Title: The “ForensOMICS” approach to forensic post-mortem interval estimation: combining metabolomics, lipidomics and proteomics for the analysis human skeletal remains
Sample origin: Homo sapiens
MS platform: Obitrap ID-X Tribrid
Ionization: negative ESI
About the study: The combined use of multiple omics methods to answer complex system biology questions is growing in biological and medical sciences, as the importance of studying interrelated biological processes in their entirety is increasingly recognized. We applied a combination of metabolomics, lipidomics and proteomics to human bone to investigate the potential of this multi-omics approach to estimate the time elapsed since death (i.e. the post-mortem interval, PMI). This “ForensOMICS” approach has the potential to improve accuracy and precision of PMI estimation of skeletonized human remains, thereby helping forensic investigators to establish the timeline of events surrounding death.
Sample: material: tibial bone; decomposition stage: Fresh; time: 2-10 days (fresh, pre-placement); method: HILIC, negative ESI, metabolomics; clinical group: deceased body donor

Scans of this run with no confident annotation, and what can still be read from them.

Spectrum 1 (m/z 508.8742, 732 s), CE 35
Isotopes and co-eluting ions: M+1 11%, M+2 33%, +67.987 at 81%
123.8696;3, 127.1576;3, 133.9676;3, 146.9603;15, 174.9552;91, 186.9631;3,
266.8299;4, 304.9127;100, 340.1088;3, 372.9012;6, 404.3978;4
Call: Likely inorganic or metal-containing ion. Estimated probability 0.80.

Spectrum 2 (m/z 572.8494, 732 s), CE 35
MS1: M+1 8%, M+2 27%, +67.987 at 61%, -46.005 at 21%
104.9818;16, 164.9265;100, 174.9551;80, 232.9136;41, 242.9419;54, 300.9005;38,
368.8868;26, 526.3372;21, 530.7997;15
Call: Likely inorganic or metal-containing ion. Estimated probability 0.80.

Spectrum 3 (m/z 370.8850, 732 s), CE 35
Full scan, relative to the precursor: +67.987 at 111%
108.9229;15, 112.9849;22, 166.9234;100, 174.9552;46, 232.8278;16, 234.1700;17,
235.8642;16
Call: Likely inorganic or metal-containing ion. This scan alone may not settle the call. Estimated probability 0.77.

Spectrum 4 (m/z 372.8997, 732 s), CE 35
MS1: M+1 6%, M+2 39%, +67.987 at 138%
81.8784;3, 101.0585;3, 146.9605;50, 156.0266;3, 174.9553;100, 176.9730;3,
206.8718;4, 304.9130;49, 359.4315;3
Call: Likely inorganic or metal-containing ion. Estimated probability 0.80.

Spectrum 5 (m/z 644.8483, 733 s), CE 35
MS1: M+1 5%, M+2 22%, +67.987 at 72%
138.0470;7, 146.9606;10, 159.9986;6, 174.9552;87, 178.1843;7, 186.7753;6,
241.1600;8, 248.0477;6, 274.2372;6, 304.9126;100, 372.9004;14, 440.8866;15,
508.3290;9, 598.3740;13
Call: Likely inorganic or metal-containing ion. Estimated probability 0.80.

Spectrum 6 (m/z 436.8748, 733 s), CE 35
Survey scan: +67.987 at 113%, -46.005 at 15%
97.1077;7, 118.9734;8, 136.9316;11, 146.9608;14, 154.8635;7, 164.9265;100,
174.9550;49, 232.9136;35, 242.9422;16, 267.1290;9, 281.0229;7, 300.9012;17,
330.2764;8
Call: Likely inorganic or metal-containing ion. Estimated probability 0.80.

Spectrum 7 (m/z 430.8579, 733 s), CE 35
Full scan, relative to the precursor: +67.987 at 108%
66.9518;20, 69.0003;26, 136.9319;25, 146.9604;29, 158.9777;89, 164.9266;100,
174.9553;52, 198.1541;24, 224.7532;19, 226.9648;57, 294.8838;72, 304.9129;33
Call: Likely inorganic or metal-containing ion. Estimated probability 0.80.

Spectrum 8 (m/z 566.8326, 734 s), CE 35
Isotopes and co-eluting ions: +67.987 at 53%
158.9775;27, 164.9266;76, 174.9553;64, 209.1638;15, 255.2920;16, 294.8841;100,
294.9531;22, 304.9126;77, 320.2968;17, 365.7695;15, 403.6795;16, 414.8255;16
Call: Likely inorganic or metal-containing ion. Estimated probability 0.80.

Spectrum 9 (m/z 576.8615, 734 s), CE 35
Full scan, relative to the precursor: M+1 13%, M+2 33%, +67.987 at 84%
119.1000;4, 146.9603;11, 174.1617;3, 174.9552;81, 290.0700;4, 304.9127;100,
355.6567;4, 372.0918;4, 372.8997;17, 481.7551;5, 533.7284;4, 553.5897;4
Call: Likely inorganic or metal-containing ion. Estimated probability 0.80.

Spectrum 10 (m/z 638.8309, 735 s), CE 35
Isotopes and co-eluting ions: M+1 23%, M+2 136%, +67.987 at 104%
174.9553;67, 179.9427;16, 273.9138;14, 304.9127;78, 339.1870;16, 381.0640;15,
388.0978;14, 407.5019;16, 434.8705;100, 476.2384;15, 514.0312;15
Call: Likely inorganic or metal-containing ion. Estimated probability 0.80.

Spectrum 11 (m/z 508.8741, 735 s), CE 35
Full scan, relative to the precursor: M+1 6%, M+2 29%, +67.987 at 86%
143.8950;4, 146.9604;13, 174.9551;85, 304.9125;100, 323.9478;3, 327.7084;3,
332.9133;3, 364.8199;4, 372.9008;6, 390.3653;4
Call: Likely inorganic or metal-containing ion. Estimated probability 0.80.

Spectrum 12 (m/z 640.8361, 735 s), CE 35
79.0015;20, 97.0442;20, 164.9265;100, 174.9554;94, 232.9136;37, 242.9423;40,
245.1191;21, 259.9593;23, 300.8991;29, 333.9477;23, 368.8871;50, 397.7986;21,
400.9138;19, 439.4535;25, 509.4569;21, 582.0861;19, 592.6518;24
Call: Likely inorganic or metal-containing ion. Estimated probability 0.80. The spectrum may be mixed.

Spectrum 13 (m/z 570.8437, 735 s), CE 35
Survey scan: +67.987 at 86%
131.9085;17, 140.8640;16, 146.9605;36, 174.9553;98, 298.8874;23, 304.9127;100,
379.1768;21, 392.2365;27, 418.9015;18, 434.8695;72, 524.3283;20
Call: Likely inorganic or metal-containing ion. This scan alone may not settle the call. Estimated probability 0.76.

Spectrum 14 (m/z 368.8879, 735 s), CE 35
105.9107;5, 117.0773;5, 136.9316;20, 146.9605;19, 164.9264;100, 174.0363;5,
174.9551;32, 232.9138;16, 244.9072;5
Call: Likely inorganic or metal-containing ion. Estimated probability 0.80. The spectrum may be mixed.

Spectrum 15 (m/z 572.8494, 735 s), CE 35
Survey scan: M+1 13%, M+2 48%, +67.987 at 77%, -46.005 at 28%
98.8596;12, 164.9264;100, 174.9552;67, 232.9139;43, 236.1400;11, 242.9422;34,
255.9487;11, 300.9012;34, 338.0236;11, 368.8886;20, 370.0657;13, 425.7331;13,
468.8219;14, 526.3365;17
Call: Likely inorganic or metal-containing ion. Estimated probability 0.80.

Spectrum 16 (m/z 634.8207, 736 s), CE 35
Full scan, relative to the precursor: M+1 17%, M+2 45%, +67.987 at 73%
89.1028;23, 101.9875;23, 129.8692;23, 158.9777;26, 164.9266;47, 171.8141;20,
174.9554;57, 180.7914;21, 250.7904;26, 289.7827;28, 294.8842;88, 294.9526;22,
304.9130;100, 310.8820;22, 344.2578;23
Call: Likely inorganic or metal-containing ion. Estimated probability 0.65.

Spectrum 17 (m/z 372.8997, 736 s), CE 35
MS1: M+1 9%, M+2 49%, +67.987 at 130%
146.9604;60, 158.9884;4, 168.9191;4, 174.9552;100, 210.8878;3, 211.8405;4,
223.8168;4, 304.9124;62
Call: Likely inorganic or metal-containing ion. Estimated probability 0.80.

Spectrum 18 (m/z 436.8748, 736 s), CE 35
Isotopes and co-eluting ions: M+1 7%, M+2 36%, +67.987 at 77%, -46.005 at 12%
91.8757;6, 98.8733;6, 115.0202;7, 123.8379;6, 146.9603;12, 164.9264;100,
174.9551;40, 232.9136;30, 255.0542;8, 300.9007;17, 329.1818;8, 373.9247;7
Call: Likely inorganic or metal-containing ion. Estimated probability 0.80.

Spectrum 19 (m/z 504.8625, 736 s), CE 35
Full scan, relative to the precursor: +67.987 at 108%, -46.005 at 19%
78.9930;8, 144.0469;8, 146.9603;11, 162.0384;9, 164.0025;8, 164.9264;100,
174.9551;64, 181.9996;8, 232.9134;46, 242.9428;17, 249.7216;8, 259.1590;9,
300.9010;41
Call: Likely inorganic or metal-containing ion. Estimated probability 0.80.

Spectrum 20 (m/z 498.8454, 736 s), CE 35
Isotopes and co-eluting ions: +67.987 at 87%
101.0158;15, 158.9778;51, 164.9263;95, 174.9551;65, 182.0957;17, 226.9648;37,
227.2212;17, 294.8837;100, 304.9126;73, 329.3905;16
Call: Likely inorganic or metal-containing ion. Estimated probability 0.80.

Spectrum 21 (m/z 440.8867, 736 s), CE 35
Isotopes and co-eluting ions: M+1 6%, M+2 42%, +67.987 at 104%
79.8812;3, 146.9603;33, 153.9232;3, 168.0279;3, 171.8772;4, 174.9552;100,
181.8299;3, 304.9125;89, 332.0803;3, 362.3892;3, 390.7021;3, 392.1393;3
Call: Likely inorganic or metal-containing ion. This scan alone may not settle the call. Estimated probability 0.78.

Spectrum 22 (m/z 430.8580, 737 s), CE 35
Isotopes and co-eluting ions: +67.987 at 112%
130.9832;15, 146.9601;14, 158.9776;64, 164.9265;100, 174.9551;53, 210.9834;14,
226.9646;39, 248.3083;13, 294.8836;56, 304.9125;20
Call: Likely inorganic or metal-containing ion. Estimated probability 0.80.
